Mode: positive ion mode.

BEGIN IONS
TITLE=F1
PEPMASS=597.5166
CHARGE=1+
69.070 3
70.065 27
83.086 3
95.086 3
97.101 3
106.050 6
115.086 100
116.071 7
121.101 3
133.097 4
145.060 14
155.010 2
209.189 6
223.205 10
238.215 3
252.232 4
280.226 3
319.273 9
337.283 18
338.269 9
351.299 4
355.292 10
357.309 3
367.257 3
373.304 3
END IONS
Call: C35H69N2O5+; most likely C35H68N2O5 as [M+H]+. No structure assigned. Class: Carboxylic acids and derivatives. Estimated probability 0.98. RT = 22.6 min.
Chance of each structure for C35H68N2O5 [M+H]+: 0.10 CCCCCCCCCCCCC(CC(=O)NC(CCCN)C(=O)O)OC(=O)CCCCCCCCCCCC(C)C (in silico) | 0.05 CC(C)CCCCCCCCCCCC(=O)OC(CCCCCCCCCC(C)C)CC(=O)NC(CCCN)C(=O)O (in silico) | 0.03 CCCCCCCCCCCCCCC(=O)OC(CCCCCCC)CCCCCCC(=O)NC(CCCN)C(=O)O | 0.03 5-amino-2-(9-undecanoyloxynonadecanoylamino)pentanoic acid, CCCCCCCCCCC(=O)OC(CCCCCCCCCC)CCCCCCCC(=O)NC(CCCN)C(=O)O | 0.79 other
Peak formulas, by exact mass: m/z 338.269 C20H36NO3+ | m/z 319.273 C20H35N2O+ | m/z 252.232 C16H30NO+ | m/z 223.205 C15H27O+ | m/z 209.189 C14H25O+ | m/z 145.060 C5H9N2O3+ | m/z 133.097 C5H13N2O2+ | m/z 116.071 C5H10NO2+ | m/z 115.086 C5H11N2O+ | m/z 106.050 C3H8NO3+ | m/z 70.065 C4H8N+

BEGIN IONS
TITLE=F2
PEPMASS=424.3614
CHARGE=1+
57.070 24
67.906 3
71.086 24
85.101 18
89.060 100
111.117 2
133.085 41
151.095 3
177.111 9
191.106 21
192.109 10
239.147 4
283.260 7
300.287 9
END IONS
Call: Tentatively Laureth-5, CCCCCCCCCCCCOCCOCCOCCOCCOCCO or a related isomer (C22H46O6, [M+NH4]+). Class: Organooxygen compounds. Estimated probability 0.67. RT = 22.8 min.
Chance of each structure for C22H46O6 [M+NH4]+: 0.67 Laureth-5, CCCCCCCCCCCCOCCOCCOCCOCCOCCO | 0.07 CCCCCC(C)CCCCCOCCOCCOCCOCCOCCO | 0.06 CCCCCCCCC(C)CCOCCOCCOCCOCCOCCO | 0.03 CCCCCCC(C)CCCCOCCOCCOCCOCCOCCO | 0.17 other
Peak formulas, by exact mass: m/z 85.101 C6H13+ | m/z 71.086 C5H11+ | m/z 57.070 C4H9+

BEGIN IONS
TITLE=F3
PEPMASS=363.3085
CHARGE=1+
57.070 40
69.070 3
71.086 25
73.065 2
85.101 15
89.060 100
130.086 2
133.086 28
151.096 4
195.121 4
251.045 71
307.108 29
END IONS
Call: [M+H]+ of C20H42O5; probably 3,6,9,12-Tetraoxatetracosan-1-ol, CCCCCCCCCCCCOCCOCCOCCOCCO or a near isomer. Class: Organooxygen compounds. Estimated probability 0.86. RT = 22.8 min.
Chance of each structure for C20H42O5 [M+H]+: 0.86 3,6,9,12-Tetraoxatetracosan-1-ol, CCCCCCCCCCCCOCCOCCOCCOCCO | 0.14 other
Peak formulas, by exact mass: m/z 85.101 C6H13+ | m/z 71.086 C5H11+ | m/z 57.070 C4H9+

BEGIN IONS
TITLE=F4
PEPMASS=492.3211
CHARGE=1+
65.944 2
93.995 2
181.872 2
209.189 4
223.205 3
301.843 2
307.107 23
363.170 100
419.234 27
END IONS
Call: C28H47NO4P+; most likely C28H43O4P as [M+NH4]+. No structure assigned. Estimated probability 0.80. RT = 22.7 min.
Chance of each structure for C28H43O4P [M+NH4]+: 0.44 bis(2,4-ditert-butylphenyl) hydrogen phosphate, CC(C)(C)c1ccc(OP(=O)(O)Oc2ccc(C(C)(C)C)cc2C(C)(C)C)c(C(C)(C)C)c1 | 0.56 other
Peak formulas, by exact mass: m/z 419.234 C24H36O4P+ (C4H11N lost) | m/z 363.170 C20H28O4P+ (C8H19N lost) | m/z 209.189 C14H25O+

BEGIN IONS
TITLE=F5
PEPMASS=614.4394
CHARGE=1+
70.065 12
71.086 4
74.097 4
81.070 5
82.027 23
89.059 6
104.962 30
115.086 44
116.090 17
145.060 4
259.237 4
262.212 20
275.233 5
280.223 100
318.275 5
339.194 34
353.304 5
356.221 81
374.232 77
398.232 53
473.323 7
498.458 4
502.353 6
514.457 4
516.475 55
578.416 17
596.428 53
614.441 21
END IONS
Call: Ion formula probably C32H65NNaO6S+. Estimated probability 0.54. RT = 22.6 min.
Chance of each structure for C32H65NO6S [M+Na]+: 0.19 CC(C)CCCCCCCCCCCC(O)C(CS(=O)(=O)O)NC(=O)C(O)CCCCCCCCCCC(C)C | 0.81 other
Peak formulas, by exact mass: m/z 614.441 C32H65NNaO6S+ (precursor) | m/z 516.475 C32H63NNaO2+ (H2O4S lost) | m/z 398.232 C19H37NNaO4S+ | m/z 374.232 C17H37NNaO4S+ | m/z 356.221 C17H35NNaO3S+ | m/z 353.304 C22H41O3+ | m/z 339.194 C17H32NaO3S+ | m/z 318.275 C19H37NNaO+ | m/z 280.223 C15H31NNaO2+ | m/z 104.962 H2NaO3S+ | m/z 82.027 C2H5NNaO+ | m/z 81.070 C6H9+ | m/z 70.065 C4H8N+

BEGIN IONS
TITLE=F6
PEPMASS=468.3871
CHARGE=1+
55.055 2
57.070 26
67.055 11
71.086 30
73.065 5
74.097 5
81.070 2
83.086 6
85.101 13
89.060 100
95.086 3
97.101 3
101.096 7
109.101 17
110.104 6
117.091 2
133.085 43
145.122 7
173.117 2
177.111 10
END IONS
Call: Tentatively Hexaethylene glycol monododecyl ether, CCCCCCCCCCCCOCCOCCOCCOCCOCCOCCO or a related isomer (C24H50O7, [M+NH4]+). Class: Organooxygen compounds. Estimated probability 0.54. RT = 22.7 min.
Chance of each structure for C24H50O7 [M+NH4]+: 0.54 Hexaethylene glycol monododecyl ether, CCCCCCCCCCCCOCCOCCOCCOCCOCCOCCO | 0.46 other
Peak formulas, by exact mass: m/z 145.122 C8H17O2+ | m/z 109.101 C8H13+ | m/z 101.096 C6H13O+ | m/z 85.101 C6H13+ | m/z 83.086 C6H11+ | m/z 73.065 C4H9O+ | m/z 71.086 C5H11+ | m/z 67.055 C5H7+ | m/z 57.070 C4H9+

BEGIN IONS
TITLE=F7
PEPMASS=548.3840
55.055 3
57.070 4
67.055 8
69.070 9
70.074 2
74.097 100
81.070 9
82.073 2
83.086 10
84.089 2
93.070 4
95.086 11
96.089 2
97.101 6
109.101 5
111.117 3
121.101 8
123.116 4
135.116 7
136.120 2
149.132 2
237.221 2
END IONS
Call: Fragments with one fitting formula: 135.116 C10H15+, 121.101 C9H13+, 109.101 C8H13+, 97.101 C7H13+, 95.086 C7H11+, 83.086 C6H11+, 81.070 C6H9+, 74.097 C4H12N+, 69.070 C5H9+, 67.055 C5H7+. Ranked ion formulas (unconfirmed): C32H55NO4P+, score 0.12. RT = 22.7 min

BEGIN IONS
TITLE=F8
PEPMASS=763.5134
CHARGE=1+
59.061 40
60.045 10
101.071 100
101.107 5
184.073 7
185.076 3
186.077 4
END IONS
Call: Fragments with one fitting formula: 101.071 C4H9N2O+, 60.045 C2H6NO+, 59.061 C2H7N2+. RT = 22.6 min

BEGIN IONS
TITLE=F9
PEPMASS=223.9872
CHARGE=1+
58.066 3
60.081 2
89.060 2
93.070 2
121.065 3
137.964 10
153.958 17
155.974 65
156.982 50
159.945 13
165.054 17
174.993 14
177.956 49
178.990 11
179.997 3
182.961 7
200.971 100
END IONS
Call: Likely inorganic or metal-containing ion. Estimated probability 0.80. RT = 22.6 min

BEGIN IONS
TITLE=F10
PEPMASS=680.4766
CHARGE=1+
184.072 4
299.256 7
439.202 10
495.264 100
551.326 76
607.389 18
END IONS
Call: Tentatively Tris(2,4-di-tert-butylphenyl)phosphate, CC(C)(C)c1ccc(OP(=O)(Oc2ccc(C(C)(C)C)cc2C(C)(C)C)Oc2ccc(C(C)(C)C)cc2C(C)(C)C)c(C(C)(C)C)c1 (C42H63O4P, [M+NH4]+). Class: Organic phosphoric acids and derivatives. Estimated probability 0.63. RT = 22.6 min.
Chance of each structure for C42H63O4P [M+NH4]+: 0.63 Tris(2,4-di-tert-butylphenyl)phosphate, CC(C)(C)c1ccc(OP(=O)(Oc2ccc(C(C)(C)C)cc2C(C)(C)C)Oc2ccc(C(C)(C)C)cc2C(C)(C)C)c(C(C)(C)C)c1 | 0.37 other
Peak formulas, by exact mass: m/z 607.389 C38H56O4P+ (C4H11N lost) | m/z 551.326 C34H48O4P+ (C8H19N lost) | m/z 495.264 C30H40O4P+ (C12H27N lost) | m/z 439.202 C26H32O4P+

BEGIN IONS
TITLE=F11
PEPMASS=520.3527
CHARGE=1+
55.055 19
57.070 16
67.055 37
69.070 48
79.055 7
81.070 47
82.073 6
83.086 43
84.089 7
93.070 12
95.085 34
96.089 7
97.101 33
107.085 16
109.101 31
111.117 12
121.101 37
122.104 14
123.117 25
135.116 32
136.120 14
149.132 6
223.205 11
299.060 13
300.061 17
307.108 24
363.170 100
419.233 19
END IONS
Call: Tentatively bis(2,4-ditert-butylphenyl) ethyl phosphate, CCOP(=O)(Oc1ccc(C(C)(C)C)cc1C(C)(C)C)Oc1ccc(C(C)(C)C)cc1C(C)(C)C (C30H47O4P, [M+NH4]+). A better scan would help confirm this. Estimated probability 0.57. RT = 22.8 min.
Chance of each structure for C30H47O4P [M+NH4]+: 0.57 bis(2,4-ditert-butylphenyl) ethyl phosphate, CCOP(=O)(Oc1ccc(C(C)(C)C)cc1C(C)(C)C)Oc1ccc(C(C)(C)C)cc1C(C)(C)C | 0.43 other
Peak formulas, by exact mass: m/z 419.233 C24H36O4P+ (C6H15N lost) | m/z 363.170 C20H28O4P+ (C10H23N lost) | m/z 307.108 C16H20O4P+ | m/z 223.205 C15H27O+ | m/z 149.132 C11H17+ | m/z 135.116 C10H15+ | m/z 121.101 C9H13+ | m/z 111.117 C8H15+ | m/z 109.101 C8H13+ | m/z 107.085 C8H11+ | m/z 97.101 C7H13+ | m/z 95.085 C7H11+ | m/z 93.070 C7H9+ | m/z 83.086 C6H11+ | m/z 81.070 C6H9+ | m/z 79.055 C6H7+ | m/z 69.070 C5H9+ | m/z 67.055 C5H7+ | m/z 57.070 C4H9+ | m/z 55.055 C4H7+

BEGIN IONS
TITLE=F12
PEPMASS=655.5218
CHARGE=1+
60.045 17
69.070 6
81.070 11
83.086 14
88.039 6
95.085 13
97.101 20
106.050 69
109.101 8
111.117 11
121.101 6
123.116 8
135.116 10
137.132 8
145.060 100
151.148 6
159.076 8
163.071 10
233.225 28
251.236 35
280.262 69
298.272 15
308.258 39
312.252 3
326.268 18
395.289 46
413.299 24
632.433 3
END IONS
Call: C37H71N2O7+; most likely C37H70N2O7 as [M+H]+. No structure assigned. Estimated probability 1.00. RT = 22.8 min.
Chance of each structure for C37H70N2O7 [M+H]+: 0.30 CC(C)CCCCCCCCCCCC(=O)OC(CCCCCCCCCCCC(C)C)CC(=O)NCC(=O)NC(CO)C(=O)O | 0.03 NAGlySer 15:0/17:0, CCCCCCCCCCCCCCC(=O)OC(CCCCCCCC)CCCCCCCC(=O)NCC(=O)NC(CO)C(=O)O | 0.67 other
Peak formulas, by exact mass: m/z 413.299 C22H41N2O5+ | m/z 395.289 C22H39N2O4+ | m/z 326.268 C19H36NO3+ | m/z 308.258 C19H34NO2+ | m/z 298.272 C18H36NO2+ | m/z 280.262 C18H34NO+ | m/z 251.236 C17H31O+ | m/z 233.225 C17H29+ | m/z 163.071 C5H11N2O4+ | m/z 159.076 C6H11N2O3+ | m/z 151.148 C11H19+ | m/z 145.060 C5H9N2O3+ | m/z 137.132 C10H17+ | m/z 135.116 C10H15+ | m/z 121.101 C9H13+ | m/z 111.117 C8H15+ | m/z 109.101 C8H13+ | m/z 106.050 C3H8NO3+ | m/z 97.101 C7H13+ | m/z 95.085 C7H11+ | m/z 88.039 C3H6NO2+ | m/z 83.086 C6H11+ | m/z 81.070 C6H9+ | m/z 69.070 C5H9+ | m/z 60.045 C2H6NO+

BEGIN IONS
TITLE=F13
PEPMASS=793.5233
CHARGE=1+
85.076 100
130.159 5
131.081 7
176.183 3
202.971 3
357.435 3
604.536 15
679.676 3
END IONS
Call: Fragments with one fitting formula: 131.081 C5H11N2O2+, 130.159 C8H20N+, 85.076 C4H9N2+. RT = 22.6 min

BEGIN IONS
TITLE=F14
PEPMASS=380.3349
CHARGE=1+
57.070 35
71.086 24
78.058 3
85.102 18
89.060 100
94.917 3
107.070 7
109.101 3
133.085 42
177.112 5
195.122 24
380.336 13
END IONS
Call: [M+NH4]+ of C20H42O5; probably 3,6,9,12-Tetraoxatetracosan-1-ol, CCCCCCCCCCCCOCCOCCOCCOCCO or a near isomer. Class: Organooxygen compounds. Estimated probability 0.81. RT = 22.8 min.
Chance of each structure for C20H42O5 [M+NH4]+: 0.81 3,6,9,12-Tetraoxatetracosan-1-ol, CCCCCCCCCCCCOCCOCCOCCOCCO | 0.05 2-[2-[2-[2-(5-methylundecoxy)ethoxy]ethoxy]ethoxy]ethanol, CCCCCCC(C)CCCCOCCOCCOCCOCCO | 0.14 other
Peak formulas, by exact mass: m/z 380.336 C20H46NO5+ (precursor) | m/z 195.122 C8H19O5+ (C12H27N lost) | m/z 107.070 C4H11O3+ | m/z 85.102 C6H13+ | m/z 71.086 C5H11+ | m/z 57.070 C4H9+

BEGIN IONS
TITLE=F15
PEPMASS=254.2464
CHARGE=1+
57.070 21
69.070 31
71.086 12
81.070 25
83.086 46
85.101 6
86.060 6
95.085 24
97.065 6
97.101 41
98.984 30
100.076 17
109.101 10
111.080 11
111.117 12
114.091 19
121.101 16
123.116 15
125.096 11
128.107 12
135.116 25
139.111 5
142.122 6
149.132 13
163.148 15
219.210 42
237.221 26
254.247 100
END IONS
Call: C16H32NO+; most likely C16H31NO as [M+H]+. No structure assigned. Class: Fatty Acyls. Estimated probability 0.75. RT = 22.6 min.
Peak formulas, by exact mass: m/z 254.247 C16H32NO+ (precursor) | m/z 237.221 C16H29O+ (NH3 lost) | m/z 219.210 C16H27+ (H2O + NH3 lost) | m/z 142.122 C8H16NO+ (C8H16 lost) | m/z 139.111 C9H15O+ (C7H17N lost) | m/z 135.116 C10H15+ (C6H17NO lost) | m/z 128.107 C7H14NO+ (C9H18 lost) | m/z 125.096 C8H13O+ (C8H19N lost) | m/z 121.101 C9H13+ (C7H19NO lost) | m/z 114.091 C6H12NO+ (C10H20 lost) | m/z 111.117 C8H15+ (C8H17NO lost) | m/z 111.080 C7H11O+ (C9H21N lost) | m/z 109.101 C8H13+ (C8H19NO lost) | m/z 100.076 C5H10NO+ (C11H22 lost) | m/z 97.101 C7H13+ (C9H19NO lost) | m/z 97.065 C6H9O+ (C10H23N lost) | m/z 95.085 C7H11+ (C9H21NO lost) | m/z 86.060 C4H8NO+ (C12H24 lost) | m/z 85.101 C6H13+ (C10H19NO lost) | m/z 83.086 C6H11+ (C10H21NO lost) | m/z 81.070 C6H9+ (C10H23NO lost) | m/z 71.086 C5H11+ (C11H21NO lost) | m/z 69.070 C5H9+ (C11H23NO lost) | m/z 57.070 C4H9+ (C12H23NO lost)

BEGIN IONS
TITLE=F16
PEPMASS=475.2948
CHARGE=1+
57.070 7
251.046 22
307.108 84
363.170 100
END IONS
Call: Tentatively bis(2,4-ditert-butylphenyl) hydrogen phosphate, CC(C)(C)c1ccc(OP(=O)(O)Oc2ccc(C(C)(C)C)cc2C(C)(C)C)c(C(C)(C)C)c1 (C28H43O4P, [M+H]+). Class: Organic phosphoric acids and derivatives. Estimated probability 0.59. RT = 22.6 min.
Chance of each structure for C28H43O4P [M+H]+: 0.59 bis(2,4-ditert-butylphenyl) hydrogen phosphate, CC(C)(C)c1ccc(OP(=O)(O)Oc2ccc(C(C)(C)C)cc2C(C)(C)C)c(C(C)(C)C)c1 | 0.41 other
Peak formulas, by exact mass: m/z 363.170 C20H28O4P+ (C8H16 lost) | m/z 307.108 C16H20O4P+ (C12H24 lost) | m/z 251.046 C12H12O4P+ | m/z 57.070 C4H9+

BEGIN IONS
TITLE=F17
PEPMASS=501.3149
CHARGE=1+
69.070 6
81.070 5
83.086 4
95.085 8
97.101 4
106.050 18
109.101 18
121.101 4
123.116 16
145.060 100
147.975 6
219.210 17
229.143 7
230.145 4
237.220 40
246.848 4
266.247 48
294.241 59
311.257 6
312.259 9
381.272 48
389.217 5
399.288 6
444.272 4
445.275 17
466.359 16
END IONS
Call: C25H45N2O8+; most likely C25H44N2O8 as [M+H]+. No structure assigned. Estimated probability 0.75. RT = 22.8 min.
Peak formulas, by exact mass: m/z 389.217 C19H33O8+ (C6H12N2 lost) | m/z 311.257 C19H35O3+ (C6H10N2O5 lost) | m/z 294.241 C18H32NO2+ | m/z 266.247 C17H32NO+ | m/z 237.220 C16H29O+ | m/z 229.143 C12H21O4+ | m/z 219.210 C16H27+ | m/z 145.060 C5H9N2O3+ | m/z 121.101 C9H13+ | m/z 109.101 C8H13+ | m/z 106.050 C3H8NO3+ | m/z 97.101 C7H13+ | m/z 95.085 C7H11+ | m/z 83.086 C6H11+ | m/z 81.070 C6H9+ | m/z 69.070 C5H9+

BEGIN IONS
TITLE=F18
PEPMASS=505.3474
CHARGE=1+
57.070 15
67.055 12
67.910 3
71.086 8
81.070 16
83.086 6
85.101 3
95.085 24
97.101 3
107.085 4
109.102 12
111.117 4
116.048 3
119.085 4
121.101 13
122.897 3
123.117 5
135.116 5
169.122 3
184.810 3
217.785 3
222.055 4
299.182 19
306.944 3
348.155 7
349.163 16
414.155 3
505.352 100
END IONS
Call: Fragments with one fitting formula: 135.116 C10H15+, 121.101 C9H13+, 119.085 C9H11+, 111.117 C8H15+, 109.102 C8H13+, 107.085 C8H11+, 97.101 C7H13+, 95.085 C7H11+, 85.101 C6H13+, 83.086 C6H11+, 81.070 C6H9+, 71.086 C5H11+, 67.055 C5H7+, 57.070 C4H9+. Ranked ion formulas (unconfirmed): C34H49OS+, score 0.27; C28H50NaO6+, score 0.11. RT = 22.6 min

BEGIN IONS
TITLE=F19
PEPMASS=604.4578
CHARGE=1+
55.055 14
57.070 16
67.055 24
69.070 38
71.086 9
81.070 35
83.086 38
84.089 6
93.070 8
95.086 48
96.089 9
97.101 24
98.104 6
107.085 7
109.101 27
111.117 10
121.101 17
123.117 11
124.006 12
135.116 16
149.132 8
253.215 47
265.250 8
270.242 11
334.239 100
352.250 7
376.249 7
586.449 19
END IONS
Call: Ion formula probably C33H66NO6S+. Class: Fatty Acyls. Estimated probability 0.81. RT = 22.6 min.
Peak formulas, by exact mass: m/z 586.449 C33H64NO5S+ (H2O lost) | m/z 352.250 C17H38NO4S+ | m/z 334.239 C17H36NO3S+ | m/z 270.242 C16H32NO2+ | m/z 253.215 C16H29O2+ | m/z 149.132 C11H17+ | m/z 135.116 C10H15+ | m/z 124.006 C2H6NO3S+ | m/z 121.101 C9H13+ | m/z 111.117 C8H15+ | m/z 109.101 C8H13+ | m/z 107.085 C8H11+ | m/z 97.101 C7H13+ | m/z 95.086 C7H11+ | m/z 93.070 C7H9+ | m/z 83.086 C6H11+ | m/z 81.070 C6H9+ | m/z 71.086 C5H11+ | m/z 69.070 C5H9+ | m/z 67.055 C5H7+ | m/z 57.070 C4H9+ | m/z 55.055 C4H7+

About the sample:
Source: Rhodococcus fascians
Instrument: Q Exactive Plus
Study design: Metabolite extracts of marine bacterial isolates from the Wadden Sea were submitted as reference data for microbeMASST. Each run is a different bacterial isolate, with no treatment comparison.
Preparation in this study: Bacterial metabolite extracts analysed on a Q Exactive Plus LC-MS/MS.
This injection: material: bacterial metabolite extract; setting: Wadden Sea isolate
Project: microbeMASST submission MPI Bremen
